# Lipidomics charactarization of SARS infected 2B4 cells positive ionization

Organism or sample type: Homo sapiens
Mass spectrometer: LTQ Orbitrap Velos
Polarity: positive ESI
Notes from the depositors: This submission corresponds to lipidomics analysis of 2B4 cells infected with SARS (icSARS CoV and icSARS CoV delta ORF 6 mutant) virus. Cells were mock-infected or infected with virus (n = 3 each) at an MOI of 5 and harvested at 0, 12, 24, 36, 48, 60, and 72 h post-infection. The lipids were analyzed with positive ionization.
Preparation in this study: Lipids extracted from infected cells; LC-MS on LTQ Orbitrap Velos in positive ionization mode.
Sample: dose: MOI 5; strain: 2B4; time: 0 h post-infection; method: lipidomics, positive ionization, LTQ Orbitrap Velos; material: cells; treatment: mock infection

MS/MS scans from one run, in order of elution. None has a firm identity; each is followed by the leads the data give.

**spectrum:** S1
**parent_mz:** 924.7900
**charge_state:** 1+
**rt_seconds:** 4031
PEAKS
• 313.207: 4
• 339.264: 3
• 549.511: 2
• 575.514: 6 "C41H67O+"
• 577.529: 32 "C41H69O+"
• 578.547: 13 "C37H72NO3+"
• 579.558: 11
• 603.552: 31 "C36H75O6+"
• 625.538: 34 "C38H73O6+"
• 627.560: 2
• 651.548: 25 "C40H75O6+"
• 653.556: 4
• 889.797: 5
• 907.787: 100
Call: Ion formula probably C59H106NO6+. Confidence 0.84.

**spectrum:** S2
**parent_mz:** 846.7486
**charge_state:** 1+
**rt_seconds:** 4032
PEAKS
• 313.292: 2
• 523.481: 16
• 545.460: 4
• 547.472: 19
• 549.513: 12
• 551.526: 28
• 573.507: 46
• 575.505: 17
• 577.538: 100
• 601.560: 7
• 605.561: 3
• 661.717: 3
• 811.747: 8
• 829.750: 30 "C53H99NO5+•"
Call: The ion is C53H100NO6+. Likely class: Glycerolipids. This scan alone may not settle the call. Confidence 0.98.

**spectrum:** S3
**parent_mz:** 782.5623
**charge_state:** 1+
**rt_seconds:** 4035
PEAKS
• 184.026: 22
• 481.505: 4
• 495.484: 16
• 509.467: 92 "C36H61O+"
• 510.084: 4
• 523.484: 78 "C37H63O+"
• 524.110: 2
• 537.520: 96 "C35H69O3+"
• 551.534: 12 "C36H71O3+"
• 565.563: 8
• 599.537: 16 "C40H71O3+"
• 641.704: 3
• 723.524: 100 "C42H76O7P+"
• 724.493: 7
Call: Ion formula probably C44H81NO8P+. Confidence 0.53.

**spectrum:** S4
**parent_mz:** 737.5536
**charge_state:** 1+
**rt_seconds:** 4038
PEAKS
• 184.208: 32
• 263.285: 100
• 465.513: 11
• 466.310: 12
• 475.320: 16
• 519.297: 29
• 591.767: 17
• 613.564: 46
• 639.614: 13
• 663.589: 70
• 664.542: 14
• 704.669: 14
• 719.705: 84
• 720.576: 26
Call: Ion formula probably C42H78N2O6P+. This scan alone may not settle the call. Much of the strong signal is not assigned to this ion.

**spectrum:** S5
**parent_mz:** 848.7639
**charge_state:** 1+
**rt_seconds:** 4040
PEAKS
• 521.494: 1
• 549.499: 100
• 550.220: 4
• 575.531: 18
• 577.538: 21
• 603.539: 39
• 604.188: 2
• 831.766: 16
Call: The ion is C53H102NO6+. This scan alone may not settle the call.

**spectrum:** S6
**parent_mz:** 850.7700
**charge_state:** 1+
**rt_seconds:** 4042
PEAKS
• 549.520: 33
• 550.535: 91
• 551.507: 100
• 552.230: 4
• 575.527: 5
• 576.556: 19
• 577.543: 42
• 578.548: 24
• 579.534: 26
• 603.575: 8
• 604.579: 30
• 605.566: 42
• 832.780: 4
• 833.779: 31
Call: The ion is C53H102NO6+. The selected precursor is its M+2 isotope peak.

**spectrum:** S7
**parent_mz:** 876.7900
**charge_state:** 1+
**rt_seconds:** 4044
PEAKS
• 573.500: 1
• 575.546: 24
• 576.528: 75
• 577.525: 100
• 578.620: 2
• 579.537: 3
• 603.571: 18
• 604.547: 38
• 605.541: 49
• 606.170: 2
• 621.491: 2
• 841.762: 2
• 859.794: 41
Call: Ion formula probably C55H106NO6+. This scan alone may not settle the call.

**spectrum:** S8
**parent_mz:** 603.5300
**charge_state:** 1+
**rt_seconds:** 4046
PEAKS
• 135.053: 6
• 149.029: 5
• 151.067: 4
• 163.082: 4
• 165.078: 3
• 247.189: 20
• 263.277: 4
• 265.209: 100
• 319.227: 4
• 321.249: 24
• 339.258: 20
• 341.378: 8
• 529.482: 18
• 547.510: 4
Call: Ion formula probably C39H71O4+. Much of the strong signal is not assigned to this ion.

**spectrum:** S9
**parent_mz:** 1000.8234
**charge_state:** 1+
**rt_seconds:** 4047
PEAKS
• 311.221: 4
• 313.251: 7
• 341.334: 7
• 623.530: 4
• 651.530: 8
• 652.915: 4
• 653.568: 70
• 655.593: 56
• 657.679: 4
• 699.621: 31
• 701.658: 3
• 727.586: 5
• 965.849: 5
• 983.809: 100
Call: Ion formula probably C65H110NO6+.

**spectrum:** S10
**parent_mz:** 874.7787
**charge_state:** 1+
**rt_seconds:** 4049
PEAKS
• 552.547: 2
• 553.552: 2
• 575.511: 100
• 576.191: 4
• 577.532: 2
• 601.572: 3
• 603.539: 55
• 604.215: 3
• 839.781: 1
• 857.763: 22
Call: Ion formula probably C55H104NO6+. Likely class: Glycerolipids. This scan alone may not settle the call. Confidence 0.80.

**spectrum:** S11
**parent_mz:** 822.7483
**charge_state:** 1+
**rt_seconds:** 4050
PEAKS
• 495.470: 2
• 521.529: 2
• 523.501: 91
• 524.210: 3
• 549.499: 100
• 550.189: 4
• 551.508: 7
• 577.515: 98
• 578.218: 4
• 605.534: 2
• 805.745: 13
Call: The ion is C51H100NO6+.

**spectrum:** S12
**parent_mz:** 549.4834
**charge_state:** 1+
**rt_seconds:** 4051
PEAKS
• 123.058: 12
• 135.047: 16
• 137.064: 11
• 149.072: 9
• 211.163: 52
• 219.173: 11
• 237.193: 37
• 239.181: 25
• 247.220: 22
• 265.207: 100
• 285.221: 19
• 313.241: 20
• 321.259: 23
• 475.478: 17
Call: The ion is C35H65O4+. This scan alone may not settle the call.

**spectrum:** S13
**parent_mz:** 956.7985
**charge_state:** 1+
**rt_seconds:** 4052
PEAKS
• 609.622: 6
• 611.534: 17 "C41H71O3+"
• 625.516: 5 "C41H69O4+"
• 626.623: 14
• 652.638: 2 "C45H82NO+"
• 673.564: 12
• 674.596: 19 "C47H78O2+•"
• 675.433: 3
• 697.584: 2 "C49H77O2+"
• 699.600: 5 "C49H79O2+"
• 700.611: 3 "C49H80O2+•"
• 938.968: 2
• 939.798: 24 "C63H105NO4+•"
• 956.798: 100 "C63H106NO5+ precursor"
Call: Ion formula probably C63H106NO5+. This scan alone may not settle the call. Confidence 0.72.

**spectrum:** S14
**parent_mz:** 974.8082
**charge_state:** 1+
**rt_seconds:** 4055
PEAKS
• 293.238: 2
• 311.276: 4
• 341.331: 7
• 599.590: 2
• 627.640: 15 "C44H83O+"
• 629.561: 100 "C45H73O+"
• 631.602: 7
• 651.570: 13
• 653.590: 23
• 655.513: 4
• 673.549: 24 "C46H73O3+"
• 701.621: 3
• 939.796: 4
• 957.818: 69
Call: Ion formula probably C63H108NO6+. Likely class: Glycerolipids. This scan alone may not settle the call. Confidence 0.90.

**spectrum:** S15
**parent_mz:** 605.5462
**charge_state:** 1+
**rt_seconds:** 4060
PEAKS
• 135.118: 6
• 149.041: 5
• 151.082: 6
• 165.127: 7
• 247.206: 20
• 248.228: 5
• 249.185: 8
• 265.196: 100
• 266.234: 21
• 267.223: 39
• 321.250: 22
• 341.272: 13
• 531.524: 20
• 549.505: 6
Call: Ion formula probably C39H73O4+.

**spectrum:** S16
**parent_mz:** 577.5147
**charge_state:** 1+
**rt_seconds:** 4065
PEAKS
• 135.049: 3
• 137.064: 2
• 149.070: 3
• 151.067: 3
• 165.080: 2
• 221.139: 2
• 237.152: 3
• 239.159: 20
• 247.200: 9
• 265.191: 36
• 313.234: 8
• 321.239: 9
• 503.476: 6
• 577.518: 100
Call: The ion is C37H69O4+. This scan alone may not settle the call.

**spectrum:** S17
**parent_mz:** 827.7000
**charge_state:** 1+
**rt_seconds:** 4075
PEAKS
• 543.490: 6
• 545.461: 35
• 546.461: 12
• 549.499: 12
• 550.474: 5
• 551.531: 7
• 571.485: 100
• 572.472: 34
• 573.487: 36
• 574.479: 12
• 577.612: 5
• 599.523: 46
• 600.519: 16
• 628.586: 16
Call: Ion formula probably C51H96NaO6+. This scan alone may not settle the call.

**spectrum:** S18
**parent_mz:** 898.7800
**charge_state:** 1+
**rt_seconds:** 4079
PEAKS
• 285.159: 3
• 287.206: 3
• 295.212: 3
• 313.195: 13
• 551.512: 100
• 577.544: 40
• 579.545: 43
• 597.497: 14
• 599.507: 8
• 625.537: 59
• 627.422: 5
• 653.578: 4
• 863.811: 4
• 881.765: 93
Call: Ion formula probably C57H104NO6+.

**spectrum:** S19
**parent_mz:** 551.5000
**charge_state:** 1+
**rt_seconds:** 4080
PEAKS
• 123.047: 9
• 125.130: 4
• 137.079: 9
• 151.097: 6
• 165.069: 4
• 211.171: 8
• 221.191: 11
• 239.199: 100 "C15H27O2+"
• 267.229: 5 "C17H31O2+"
• 313.261: 3
• 314.240: 2
• 495.261: 63
• 495.936: 3
• 533.534: 2
Call: Ion formula probably C35H67O4+. Confidence 0.53.

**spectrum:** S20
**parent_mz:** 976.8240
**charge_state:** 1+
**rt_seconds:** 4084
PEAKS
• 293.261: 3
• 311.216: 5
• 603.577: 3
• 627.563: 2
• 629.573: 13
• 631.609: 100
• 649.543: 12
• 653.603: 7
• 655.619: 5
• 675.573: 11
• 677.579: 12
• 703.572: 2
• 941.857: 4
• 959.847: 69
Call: Ion formula probably C63H110NO6+. This scan alone may not settle the call.

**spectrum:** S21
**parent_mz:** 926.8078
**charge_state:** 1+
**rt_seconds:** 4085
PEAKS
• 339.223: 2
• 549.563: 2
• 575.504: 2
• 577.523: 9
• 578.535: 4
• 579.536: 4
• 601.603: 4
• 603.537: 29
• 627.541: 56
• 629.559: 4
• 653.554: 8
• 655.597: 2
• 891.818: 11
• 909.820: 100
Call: Ion formula probably C59H108NO6+. This scan alone may not settle the call.

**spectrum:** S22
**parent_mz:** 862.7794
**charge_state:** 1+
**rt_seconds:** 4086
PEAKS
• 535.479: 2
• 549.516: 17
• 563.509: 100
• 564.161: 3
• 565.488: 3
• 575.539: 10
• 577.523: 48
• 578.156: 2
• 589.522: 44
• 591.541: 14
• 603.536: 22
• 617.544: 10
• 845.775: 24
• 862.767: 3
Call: Ion formula probably C54H104NO6+.

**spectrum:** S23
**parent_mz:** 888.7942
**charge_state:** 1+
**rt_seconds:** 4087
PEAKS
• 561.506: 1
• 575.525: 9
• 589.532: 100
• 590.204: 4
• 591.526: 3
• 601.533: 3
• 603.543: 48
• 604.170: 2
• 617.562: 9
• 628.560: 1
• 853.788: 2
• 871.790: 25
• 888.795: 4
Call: The ion is C56H106NO6+. This scan alone may not settle the call.

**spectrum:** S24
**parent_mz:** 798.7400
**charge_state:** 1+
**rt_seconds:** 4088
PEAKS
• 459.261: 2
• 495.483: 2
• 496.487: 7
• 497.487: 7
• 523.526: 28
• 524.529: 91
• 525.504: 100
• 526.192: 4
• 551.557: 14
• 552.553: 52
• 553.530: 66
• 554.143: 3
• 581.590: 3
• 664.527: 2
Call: Ion formula probably C49H98NO6+. The selected precursor is its M+2 isotope peak.

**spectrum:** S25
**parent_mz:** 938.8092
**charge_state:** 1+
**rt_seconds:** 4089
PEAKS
• 295.202: 2
• 313.226: 5
• 589.577: 2
• 591.564: 47 "C39H75O3+"
• 605.618: 2
• 617.577: 9
• 625.573: 8 "C39H77O5+"
• 637.519: 10
• 639.555: 19 "C42H73NO3+•"
• 651.566: 20 "C44H75O3+"
• 653.649: 8
• 665.666: 7
• 903.862: 4
• 921.809: 100 "C60H107NO5+•"
Call: Ion formula probably C60H108NO6+. Confidence 0.65.

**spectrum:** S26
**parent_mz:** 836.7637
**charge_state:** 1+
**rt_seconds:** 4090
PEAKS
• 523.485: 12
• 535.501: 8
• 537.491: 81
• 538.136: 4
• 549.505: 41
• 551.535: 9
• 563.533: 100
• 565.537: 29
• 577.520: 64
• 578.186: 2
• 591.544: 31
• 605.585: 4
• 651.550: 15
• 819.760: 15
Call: The ion is C52H102NO6+.

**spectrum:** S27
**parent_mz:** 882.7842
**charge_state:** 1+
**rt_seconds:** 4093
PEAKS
• 313.207: 2
• 535.524: 51
• 537.607: 2
• 599.505: 3
• 601.579: 2
• 611.531: 22
• 622.544: 3
• 623.537: 9 "C42H71O3+"
• 625.603: 5
• 627.509: 4
• 637.574: 2
• 864.812: 3
• 865.781: 100 "C57H103NO4+•"
• 882.782: 6 "C57H104NO5+ precursor"
Call: Ion formula probably C57H104NO5+. This scan alone may not settle the call. Confidence 0.76.

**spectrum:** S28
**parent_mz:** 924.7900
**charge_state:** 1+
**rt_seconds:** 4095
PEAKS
• 293.235: 4
• 311.236: 6 "C22H31O+"
• 313.257: 6
• 577.536: 60
• 578.535: 4
• 579.562: 100
• 603.576: 14
• 605.583: 16 "C40H77O3+"
• 623.510: 23 "C37H69NO6+•"
• 625.538: 21
• 651.592: 28 "C44H77NO2+•"
• 653.616: 4
• 889.837: 4
• 907.791: 93 "C59H105NO5+•"
Call: The ion is C59H106NO6+. This scan alone may not settle the call. Confidence 0.93.

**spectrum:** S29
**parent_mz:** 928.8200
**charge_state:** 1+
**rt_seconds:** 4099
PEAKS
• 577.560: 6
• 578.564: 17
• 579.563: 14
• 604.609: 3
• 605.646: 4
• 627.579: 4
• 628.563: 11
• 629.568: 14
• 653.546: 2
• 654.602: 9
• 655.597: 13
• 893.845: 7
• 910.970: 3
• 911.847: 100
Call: Ion formula probably C59H108NO6+. The selected precursor is its M+2 isotope peak.
